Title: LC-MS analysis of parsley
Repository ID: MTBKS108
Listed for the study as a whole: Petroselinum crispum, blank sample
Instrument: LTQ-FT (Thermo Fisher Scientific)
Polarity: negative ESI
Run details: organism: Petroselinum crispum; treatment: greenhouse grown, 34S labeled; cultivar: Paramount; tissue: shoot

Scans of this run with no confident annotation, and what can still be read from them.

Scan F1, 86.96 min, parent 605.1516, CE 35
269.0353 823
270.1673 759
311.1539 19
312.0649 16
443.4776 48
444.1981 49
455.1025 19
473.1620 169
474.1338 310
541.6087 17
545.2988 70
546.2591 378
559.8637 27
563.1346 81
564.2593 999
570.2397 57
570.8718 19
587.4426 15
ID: Best ion formula, uncertain: C28H29O15-. This scan alone may not settle the call. Some main peaks are unassigned, so the spectrum may be mixed.

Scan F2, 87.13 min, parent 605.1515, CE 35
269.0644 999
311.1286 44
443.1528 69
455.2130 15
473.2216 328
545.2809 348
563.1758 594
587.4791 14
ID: Best ion formula, uncertain: C28H29O15-. This scan alone may not settle the call. Some main peaks are unassigned, so the spectrum may be mixed.

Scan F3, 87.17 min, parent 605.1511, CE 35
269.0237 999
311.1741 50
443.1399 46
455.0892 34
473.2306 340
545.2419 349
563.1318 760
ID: Ion formula C28H29O15-; adduct and structure open. This scan alone may not settle the call. Some main peaks are unassigned, so the spectrum may be mixed.

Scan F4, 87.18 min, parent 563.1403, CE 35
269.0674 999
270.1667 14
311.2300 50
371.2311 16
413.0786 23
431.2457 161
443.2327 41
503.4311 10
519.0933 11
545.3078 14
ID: [M-H]- of C26H28O14; a weak lead is Apiin, O=c1cc(-c2ccc(O)cc2)oc2cc(OC3OC(CO)C(O)C(O)C3OC3OCC(O)(CO)C3O)cc(O)c12 or something close to it. This scan alone may not settle the call.
Peak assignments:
  269.0674: C12H13O7-
Candidates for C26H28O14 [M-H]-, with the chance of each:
  16% Schaftoside, O=c1cc(-c2ccc(O)cc2)oc2c(C3OCC(O)C(O)C3O)c(O)c(C3OC(CO)C(O)C(O)C3O)c(O)c12
  5% Apiin, O=c1cc(-c2ccc(O)cc2)oc2cc(OC3OC(CO)C(O)C(O)C3OC3OCC(O)(CO)C3O)cc(O)c12
  3% Isoschaftoside, O=c1cc(-c2ccc(O)cc2)oc2c(C3OC(CO)C(O)C(O)C3O)c(O)c(C3OCC(O)C(O)C3O)c(O)c12
  76% something else

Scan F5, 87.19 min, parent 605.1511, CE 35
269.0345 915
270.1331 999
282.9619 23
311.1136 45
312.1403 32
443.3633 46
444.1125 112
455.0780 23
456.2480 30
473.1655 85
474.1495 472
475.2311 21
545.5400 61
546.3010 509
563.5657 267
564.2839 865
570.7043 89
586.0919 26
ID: Ion formula C28H29O15-; adduct and structure open. This scan alone may not settle the call. Some main peaks are unassigned, so the spectrum may be mixed.

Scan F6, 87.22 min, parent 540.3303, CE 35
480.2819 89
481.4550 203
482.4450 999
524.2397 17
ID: Best ion formula, uncertain: C25H51NO9P-. Some main peaks are unassigned, so the spectrum may be mixed.

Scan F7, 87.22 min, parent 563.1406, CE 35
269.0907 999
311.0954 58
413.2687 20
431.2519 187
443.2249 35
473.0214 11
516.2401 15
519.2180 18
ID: Best ion formula, uncertain: C26H27O14-. This scan alone may not settle the call. Some main peaks are unassigned, so the spectrum may be mixed.

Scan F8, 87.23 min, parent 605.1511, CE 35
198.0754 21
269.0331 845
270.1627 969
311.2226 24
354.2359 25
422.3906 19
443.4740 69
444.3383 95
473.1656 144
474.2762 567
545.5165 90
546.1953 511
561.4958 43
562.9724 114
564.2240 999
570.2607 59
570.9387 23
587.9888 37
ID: Ion formula C28H29O15-; adduct and structure open. This scan alone may not settle the call. Some main peaks are unassigned, so the spectrum may be mixed.

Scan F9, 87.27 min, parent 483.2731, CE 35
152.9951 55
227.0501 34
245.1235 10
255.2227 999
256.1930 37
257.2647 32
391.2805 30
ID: Ion formula C22H44O9P-; adduct and structure open. This scan alone may not settle the call.

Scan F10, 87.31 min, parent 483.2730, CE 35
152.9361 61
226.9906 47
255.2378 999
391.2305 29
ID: Ion formula C22H44O9P-; adduct and structure open. This scan alone may not settle the call. Some main peaks are unassigned, so the spectrum may be mixed.

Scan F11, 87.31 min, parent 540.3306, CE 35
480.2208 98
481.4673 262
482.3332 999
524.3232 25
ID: Best ion formula, uncertain: C25H51NO9P-.

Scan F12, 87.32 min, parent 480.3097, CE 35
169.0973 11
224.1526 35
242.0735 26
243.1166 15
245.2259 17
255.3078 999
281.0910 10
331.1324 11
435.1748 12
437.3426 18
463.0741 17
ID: Best ion formula, uncertain: C23H47NO7P-. This scan alone may not settle the call.

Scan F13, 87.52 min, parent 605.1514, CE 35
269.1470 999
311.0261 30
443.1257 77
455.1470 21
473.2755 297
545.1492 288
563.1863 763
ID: Ion formula C28H29O15-; adduct and structure open. This scan alone may not settle the call. Some main peaks are unassigned, so the spectrum may be mixed.

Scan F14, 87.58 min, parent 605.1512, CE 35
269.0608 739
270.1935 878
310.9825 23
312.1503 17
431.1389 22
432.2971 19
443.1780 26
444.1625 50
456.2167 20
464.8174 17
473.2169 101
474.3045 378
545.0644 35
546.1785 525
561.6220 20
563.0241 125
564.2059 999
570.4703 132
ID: Best ion formula, uncertain: C28H29O15-. Some main peaks are unassigned, so the spectrum may be mixed.

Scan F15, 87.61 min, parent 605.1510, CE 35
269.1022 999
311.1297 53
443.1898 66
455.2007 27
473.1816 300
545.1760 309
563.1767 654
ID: Ion C28H29O15-, likely [M-H]- of C28H30O15; structure open. This scan alone may not settle the call.
Peak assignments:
  473.1816: C25H29O9-
  311.1297: C19H19O4-
  269.1022: C13H17O6-
Candidates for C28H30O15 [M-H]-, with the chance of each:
  14% 6''-Acetylapiin, CC(=O)OCC1OC(Oc2cc(O)c3c(=O)cc(-c4ccc(O)cc4)oc3c2)C(OC2OCC(O)(CO)C2O)C(O)C1O
  86% something else

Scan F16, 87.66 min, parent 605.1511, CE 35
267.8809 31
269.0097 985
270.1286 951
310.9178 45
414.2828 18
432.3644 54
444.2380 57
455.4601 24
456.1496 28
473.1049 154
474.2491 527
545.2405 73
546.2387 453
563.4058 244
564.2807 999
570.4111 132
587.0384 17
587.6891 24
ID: Ion formula C28H29O15-; adduct and structure open. This scan alone may not settle the call. Some main peaks are unassigned, so the spectrum may be mixed.

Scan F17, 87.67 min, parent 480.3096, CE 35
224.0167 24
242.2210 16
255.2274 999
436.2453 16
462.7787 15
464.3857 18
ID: Best ion formula, uncertain: C23H47NO7P-. Some main peaks are unassigned, so the spectrum may be mixed.

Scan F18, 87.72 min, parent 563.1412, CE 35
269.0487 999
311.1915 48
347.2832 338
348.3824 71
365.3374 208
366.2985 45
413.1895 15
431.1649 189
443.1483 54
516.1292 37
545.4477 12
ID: Best ion formula, uncertain: C26H27O14-. This scan alone may not settle the call.

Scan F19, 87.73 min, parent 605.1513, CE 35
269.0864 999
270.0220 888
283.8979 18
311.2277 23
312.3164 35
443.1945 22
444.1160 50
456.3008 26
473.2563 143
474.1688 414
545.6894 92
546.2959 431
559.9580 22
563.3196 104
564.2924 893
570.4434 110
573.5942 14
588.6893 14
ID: Ion formula C28H29O15-; adduct and structure open. This scan alone may not settle the call. Some main peaks are unassigned, so the spectrum may be mixed.

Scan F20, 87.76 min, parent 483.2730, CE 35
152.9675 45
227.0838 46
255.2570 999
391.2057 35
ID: Ion formula C22H44O9P-; adduct and structure open. This scan alone may not settle the call. Some main peaks are unassigned, so the spectrum may be mixed.

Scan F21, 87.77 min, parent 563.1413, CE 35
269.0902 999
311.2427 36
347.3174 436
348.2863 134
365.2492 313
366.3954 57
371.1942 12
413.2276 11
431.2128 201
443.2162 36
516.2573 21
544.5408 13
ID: Best ion formula, uncertain: C26H27O14-. This scan alone may not settle the call. Some main peaks are unassigned, so the spectrum may be mixed.

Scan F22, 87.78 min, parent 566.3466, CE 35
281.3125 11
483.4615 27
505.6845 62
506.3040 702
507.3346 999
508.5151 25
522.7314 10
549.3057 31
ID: Best ion formula, uncertain: C27H53NO9P-.

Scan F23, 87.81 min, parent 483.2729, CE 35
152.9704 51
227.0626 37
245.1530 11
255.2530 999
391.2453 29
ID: Ion formula C22H44O9P-; adduct and structure open. This scan alone may not settle the call. Some main peaks are unassigned, so the spectrum may be mixed.

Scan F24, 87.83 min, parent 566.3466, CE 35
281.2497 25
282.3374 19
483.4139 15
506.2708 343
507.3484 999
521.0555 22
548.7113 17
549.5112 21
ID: Best ion formula, uncertain: C27H53NO9P-. This scan alone may not settle the call.

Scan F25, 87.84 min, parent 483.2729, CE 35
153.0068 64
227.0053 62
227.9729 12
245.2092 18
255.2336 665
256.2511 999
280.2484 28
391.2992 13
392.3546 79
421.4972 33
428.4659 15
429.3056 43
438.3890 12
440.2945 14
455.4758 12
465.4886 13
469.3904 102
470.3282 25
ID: Ion formula C22H44O9P-; adduct and structure open. This scan alone may not settle the call. Some main peaks are unassigned, so the spectrum may be mixed.
